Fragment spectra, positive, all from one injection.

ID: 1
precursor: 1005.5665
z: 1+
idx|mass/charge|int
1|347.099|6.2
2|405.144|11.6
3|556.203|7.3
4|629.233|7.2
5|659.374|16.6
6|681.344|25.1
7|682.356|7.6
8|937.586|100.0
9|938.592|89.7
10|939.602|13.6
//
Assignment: Unassigned. Observed at 6.5 min.

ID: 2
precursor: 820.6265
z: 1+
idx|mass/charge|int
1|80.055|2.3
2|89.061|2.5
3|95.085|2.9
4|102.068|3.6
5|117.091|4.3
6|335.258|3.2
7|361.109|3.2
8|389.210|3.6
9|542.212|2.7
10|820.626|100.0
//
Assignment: Ion formula probably C48H87NO7P+. A better scan would help confirm this. Observed at 6.5 min.
Peak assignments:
820.626: C48H87NO7P+ (precursor)
335.258: C21H35O3+
117.091: C6H13O2+
95.085: C7H11+

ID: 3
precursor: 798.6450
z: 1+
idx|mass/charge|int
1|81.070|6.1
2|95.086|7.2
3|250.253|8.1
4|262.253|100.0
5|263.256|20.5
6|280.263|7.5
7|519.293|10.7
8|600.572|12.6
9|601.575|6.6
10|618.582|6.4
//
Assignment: Tentatively the lipid HexCer 40:2;O3 (C46H87NO9, [M+H]+). Observed at 6.5 min.
Peak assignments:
618.582: C40H76NO3+ (loss of C6H12O6)
601.575: C37H77O5+ (loss of C9H11NO4)
600.572: C40H74NO2+ (loss of C6H14O7)
280.263: C18H34NO+
262.253: C18H32N+
250.253: C17H32N+
95.086: C7H11+
81.070: C6H9+

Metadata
Organism or sample type: Zea mays
MS platform: Q-Exactive
Study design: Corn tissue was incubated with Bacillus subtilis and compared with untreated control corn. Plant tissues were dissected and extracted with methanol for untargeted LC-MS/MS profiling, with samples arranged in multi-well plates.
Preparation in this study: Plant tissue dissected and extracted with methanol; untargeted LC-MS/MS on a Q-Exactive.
Extract: methanol
Treatment: untreated control
Material: corn plant tissue
Title: Corn-Bacillus Interaction V
